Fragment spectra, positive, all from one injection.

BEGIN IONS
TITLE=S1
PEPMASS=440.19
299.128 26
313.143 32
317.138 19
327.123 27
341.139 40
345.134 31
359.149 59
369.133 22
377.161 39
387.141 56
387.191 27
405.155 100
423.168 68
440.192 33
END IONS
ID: No annotation. It comes off at 310 s.

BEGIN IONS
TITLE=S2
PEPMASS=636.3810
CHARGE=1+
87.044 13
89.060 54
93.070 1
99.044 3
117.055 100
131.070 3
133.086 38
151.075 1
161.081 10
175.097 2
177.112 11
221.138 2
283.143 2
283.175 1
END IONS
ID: Low-mass fragments fit 161.081 C7H13O4+, 133.086 C6H13O3+, 117.055 C5H9O3+, 89.060 C4H9O2+, 87.044 C4H7O2+. Commonly read as 133.086 (polyethylene glycol unit), 89.060 (polyethylene glycol unit), though other structures fit. It comes off at 315 s.

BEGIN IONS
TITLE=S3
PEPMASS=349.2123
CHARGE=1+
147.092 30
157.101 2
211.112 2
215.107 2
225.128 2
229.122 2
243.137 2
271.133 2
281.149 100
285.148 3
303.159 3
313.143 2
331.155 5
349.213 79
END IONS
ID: Low-mass fragments fit 147.092 C9H11N2+. It comes off at 316 s.

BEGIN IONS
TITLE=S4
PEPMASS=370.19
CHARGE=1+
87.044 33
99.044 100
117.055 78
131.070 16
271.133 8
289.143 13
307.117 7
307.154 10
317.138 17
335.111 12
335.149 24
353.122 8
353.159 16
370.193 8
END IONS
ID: Low-mass fragments fit 131.070 C6H11O3+, 117.055 C5H9O3+, 99.044 C5H7O2+, 87.044 C4H7O2+. It comes off at 311 s.

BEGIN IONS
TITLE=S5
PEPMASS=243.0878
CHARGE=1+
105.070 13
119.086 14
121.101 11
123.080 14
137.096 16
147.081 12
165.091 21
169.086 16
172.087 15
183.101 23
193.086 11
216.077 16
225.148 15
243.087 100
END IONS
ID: Low-mass fragments fit 172.087 C10H10N3+, 137.096 C9H13O+, 123.080 C8H11O+, 121.101 C9H13+, 119.086 C9H11+, 105.070 C8H9+. It comes off at 317 s.

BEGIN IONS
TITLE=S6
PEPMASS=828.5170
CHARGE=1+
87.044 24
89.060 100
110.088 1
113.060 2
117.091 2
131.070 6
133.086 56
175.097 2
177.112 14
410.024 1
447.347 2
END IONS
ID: Low-mass fragments fit 133.086 C6H13O3+, 131.070 C6H11O3+, 89.060 C4H9O2+, 87.044 C4H7O2+. Commonly read as 133.086 (polyethylene glycol unit), 89.060 (polyethylene glycol unit), though other structures fit. It comes off at 313 s.

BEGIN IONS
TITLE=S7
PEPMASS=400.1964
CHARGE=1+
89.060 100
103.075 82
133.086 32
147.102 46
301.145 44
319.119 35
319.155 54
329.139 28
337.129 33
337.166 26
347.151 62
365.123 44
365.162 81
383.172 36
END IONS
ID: Low-mass fragments fit 147.102 C7H15O3+, 133.086 C6H13O3+, 103.075 C5H11O2+, 89.060 C4H9O2+. Commonly read as 133.086 (polyethylene glycol unit), 89.060 (polyethylene glycol unit), though other structures fit. It comes off at 313 s.

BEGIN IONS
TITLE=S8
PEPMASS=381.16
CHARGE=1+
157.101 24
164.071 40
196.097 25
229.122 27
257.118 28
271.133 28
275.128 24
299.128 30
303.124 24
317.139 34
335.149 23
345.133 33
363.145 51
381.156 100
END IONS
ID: Probably not a sample metabolite as such: calcium adduct ion, CaC13H31N3O5S+. This scan alone may not settle the call. Estimated probability 0.72. It comes off at 314 s.

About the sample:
Source given for the study: environmental samples
Acquired on: Q Exactive
Preparation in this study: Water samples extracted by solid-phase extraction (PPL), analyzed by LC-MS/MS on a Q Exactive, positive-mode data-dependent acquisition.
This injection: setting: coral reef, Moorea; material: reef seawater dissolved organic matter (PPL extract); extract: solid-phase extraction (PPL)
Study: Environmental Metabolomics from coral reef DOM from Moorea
